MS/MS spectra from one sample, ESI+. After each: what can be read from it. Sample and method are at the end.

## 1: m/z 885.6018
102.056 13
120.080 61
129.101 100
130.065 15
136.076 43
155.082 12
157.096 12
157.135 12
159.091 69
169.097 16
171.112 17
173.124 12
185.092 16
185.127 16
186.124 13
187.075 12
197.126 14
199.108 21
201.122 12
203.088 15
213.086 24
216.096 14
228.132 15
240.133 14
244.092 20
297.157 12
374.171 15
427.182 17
Fragments with one fitting formula: 136.076 C8H10NO+, 130.065 C9H8N+, 120.080 C8H10N+, 102.056 C4H8NO2+. RT 421 s.

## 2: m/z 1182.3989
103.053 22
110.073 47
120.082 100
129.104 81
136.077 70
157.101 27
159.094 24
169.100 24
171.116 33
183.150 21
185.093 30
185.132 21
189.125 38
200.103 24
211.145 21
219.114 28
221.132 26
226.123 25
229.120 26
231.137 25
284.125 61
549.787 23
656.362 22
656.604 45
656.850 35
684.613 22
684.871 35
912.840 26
Fragments with one fitting formula: 171.116 C13H15+, 169.100 C13H13+, 157.101 C12H13+. RT 404 s.

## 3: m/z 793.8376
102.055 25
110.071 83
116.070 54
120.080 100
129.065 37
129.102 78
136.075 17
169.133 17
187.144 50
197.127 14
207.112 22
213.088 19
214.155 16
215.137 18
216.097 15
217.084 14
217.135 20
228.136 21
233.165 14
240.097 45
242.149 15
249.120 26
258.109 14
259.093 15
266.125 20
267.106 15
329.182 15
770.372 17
Fragments with one fitting formula: 120.080 C8H10N+, 116.070 C5H10NO2+, 102.055 C4H8NO2+. RT 413 s.

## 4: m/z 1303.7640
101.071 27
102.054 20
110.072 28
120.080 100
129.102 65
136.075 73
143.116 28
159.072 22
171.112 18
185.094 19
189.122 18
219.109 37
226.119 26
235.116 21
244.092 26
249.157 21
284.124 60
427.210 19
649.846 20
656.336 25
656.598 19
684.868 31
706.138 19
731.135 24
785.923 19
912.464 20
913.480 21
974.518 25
Fragments with one fitting formula: 120.080 C8H10N+, 102.054 C4H8NO2+, 101.071 C4H9N2O+. RT 402 s.

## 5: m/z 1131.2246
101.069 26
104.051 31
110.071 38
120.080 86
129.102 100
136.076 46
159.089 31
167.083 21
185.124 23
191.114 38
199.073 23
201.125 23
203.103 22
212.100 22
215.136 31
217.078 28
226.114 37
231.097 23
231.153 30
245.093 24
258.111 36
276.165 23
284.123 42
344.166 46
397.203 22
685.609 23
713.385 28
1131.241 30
Fragments with one fitting formula: 120.080 C8H10N+, 101.069 C4H9N2O+. RT 402 s.

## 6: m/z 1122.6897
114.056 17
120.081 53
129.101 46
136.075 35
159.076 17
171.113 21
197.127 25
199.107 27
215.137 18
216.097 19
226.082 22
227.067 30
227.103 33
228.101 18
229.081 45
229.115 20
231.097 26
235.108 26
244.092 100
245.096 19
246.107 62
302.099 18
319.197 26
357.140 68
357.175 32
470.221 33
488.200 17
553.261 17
Fragments with one fitting formula: 120.081 C8H10N+. RT 422 s.

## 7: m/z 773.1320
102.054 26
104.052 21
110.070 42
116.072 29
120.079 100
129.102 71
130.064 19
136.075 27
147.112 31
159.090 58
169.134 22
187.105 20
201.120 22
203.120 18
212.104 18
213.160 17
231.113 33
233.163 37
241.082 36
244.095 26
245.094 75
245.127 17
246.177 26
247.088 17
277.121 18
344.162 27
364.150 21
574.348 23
Fragments with one fitting formula: 169.134 C9H17N2O+, 102.054 C4H8NO2+. RT 418 s.

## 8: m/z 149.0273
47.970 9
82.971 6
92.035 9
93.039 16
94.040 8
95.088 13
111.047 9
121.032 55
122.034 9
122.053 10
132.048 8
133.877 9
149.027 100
Best ion formula, uncertain: C5H9O3S+. This scan alone may not settle the call. RT 405 s.

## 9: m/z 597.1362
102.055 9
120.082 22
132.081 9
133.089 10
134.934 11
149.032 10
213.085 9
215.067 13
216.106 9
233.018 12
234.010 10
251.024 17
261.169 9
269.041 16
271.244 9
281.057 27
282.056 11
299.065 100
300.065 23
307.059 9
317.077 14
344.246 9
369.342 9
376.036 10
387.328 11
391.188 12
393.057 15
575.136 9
Fragments with one fitting formula: 132.081 C9H10N+, 102.055 C4H8NO2+. RT 409 s.

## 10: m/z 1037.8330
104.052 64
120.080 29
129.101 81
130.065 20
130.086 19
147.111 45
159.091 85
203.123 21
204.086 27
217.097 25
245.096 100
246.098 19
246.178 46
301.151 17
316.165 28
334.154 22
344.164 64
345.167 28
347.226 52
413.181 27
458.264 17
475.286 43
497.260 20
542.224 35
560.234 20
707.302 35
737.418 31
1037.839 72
Fragments with one fitting formula: 147.111 C6H15N2O2+, 130.065 C9H8N+, 120.080 C8H10N+. RT 418 s.

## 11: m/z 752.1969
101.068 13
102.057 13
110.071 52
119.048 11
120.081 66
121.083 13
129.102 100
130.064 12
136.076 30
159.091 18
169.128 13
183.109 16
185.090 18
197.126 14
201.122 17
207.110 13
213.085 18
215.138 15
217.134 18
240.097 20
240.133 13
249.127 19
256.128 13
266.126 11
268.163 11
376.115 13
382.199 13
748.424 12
Fragments with one fitting formula: 120.081 C8H10N+. RT 411 s.

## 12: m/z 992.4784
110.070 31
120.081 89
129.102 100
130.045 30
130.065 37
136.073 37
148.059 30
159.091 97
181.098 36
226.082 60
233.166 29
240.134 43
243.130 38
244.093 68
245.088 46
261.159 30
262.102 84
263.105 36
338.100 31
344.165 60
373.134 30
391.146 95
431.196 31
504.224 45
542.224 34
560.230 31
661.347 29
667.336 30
Fragments with one fitting formula: 159.091 C10H11N2+, 130.065 C9H8N+, 120.081 C8H10N+. RT 414 s.

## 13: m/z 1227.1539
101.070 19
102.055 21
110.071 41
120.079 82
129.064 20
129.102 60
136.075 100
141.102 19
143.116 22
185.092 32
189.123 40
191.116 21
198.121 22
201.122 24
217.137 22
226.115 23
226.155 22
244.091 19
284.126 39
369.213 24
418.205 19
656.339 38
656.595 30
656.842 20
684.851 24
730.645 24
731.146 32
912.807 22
Fragments with one fitting formula: 102.055 C4H8NO2+, 101.070 C4H9N2O+. RT 403 s.

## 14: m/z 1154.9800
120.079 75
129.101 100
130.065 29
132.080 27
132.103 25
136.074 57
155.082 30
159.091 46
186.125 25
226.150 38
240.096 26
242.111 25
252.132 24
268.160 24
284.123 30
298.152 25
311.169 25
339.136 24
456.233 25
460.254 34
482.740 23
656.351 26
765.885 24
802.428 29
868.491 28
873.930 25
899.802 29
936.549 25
Fragments with one fitting formula: 132.103 C6H14NO2+, 132.080 C9H10N+, 130.065 C9H8N+. RT 428 s.

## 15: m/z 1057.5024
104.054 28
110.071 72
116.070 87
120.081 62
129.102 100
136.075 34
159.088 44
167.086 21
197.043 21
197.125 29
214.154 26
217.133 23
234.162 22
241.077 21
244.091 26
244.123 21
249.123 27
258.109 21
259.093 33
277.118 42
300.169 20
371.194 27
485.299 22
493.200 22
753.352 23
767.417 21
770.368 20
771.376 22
Fragments with one fitting formula: 120.081 C8H10N+, 116.070 C5H10NO2+. RT 413 s.

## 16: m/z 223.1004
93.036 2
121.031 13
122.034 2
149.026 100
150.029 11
Formula candidates: C9H19O4S+ (72% of fragment height). RT 408 s.

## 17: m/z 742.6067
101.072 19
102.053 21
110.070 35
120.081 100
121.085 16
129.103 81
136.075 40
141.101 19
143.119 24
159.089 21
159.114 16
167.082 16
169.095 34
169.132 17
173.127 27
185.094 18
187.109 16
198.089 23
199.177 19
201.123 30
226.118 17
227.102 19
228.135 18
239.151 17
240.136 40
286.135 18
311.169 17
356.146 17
Fragments with one fitting formula: 129.103 C6H13N2O+, 120.081 C8H10N+, 101.072 C4H9N2O+. RT 402 s.

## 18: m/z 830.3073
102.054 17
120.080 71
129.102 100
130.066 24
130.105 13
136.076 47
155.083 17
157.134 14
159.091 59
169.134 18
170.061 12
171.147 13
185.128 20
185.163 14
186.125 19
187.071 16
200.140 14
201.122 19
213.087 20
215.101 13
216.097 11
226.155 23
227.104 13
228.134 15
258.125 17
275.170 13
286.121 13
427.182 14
Fragments with one fitting formula: 130.066 C9H8N+, 120.080 C8H10N+, 102.054 C4H8NO2+. RT 424 s.

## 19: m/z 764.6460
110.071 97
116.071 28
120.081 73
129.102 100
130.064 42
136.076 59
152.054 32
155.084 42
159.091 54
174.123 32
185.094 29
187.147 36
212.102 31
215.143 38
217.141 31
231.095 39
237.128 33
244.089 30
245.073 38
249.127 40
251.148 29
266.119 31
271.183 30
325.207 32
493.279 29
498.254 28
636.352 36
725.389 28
Fragments with one fitting formula: 120.081 C8H10N+, 116.071 C5H10NO2+. RT 412 s.

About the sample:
Organism or sample type: Homo sapiens
Mass spectrometer: maXis
Method: aqueous extract, maXis
Material: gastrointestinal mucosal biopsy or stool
Dataset: Human dataset
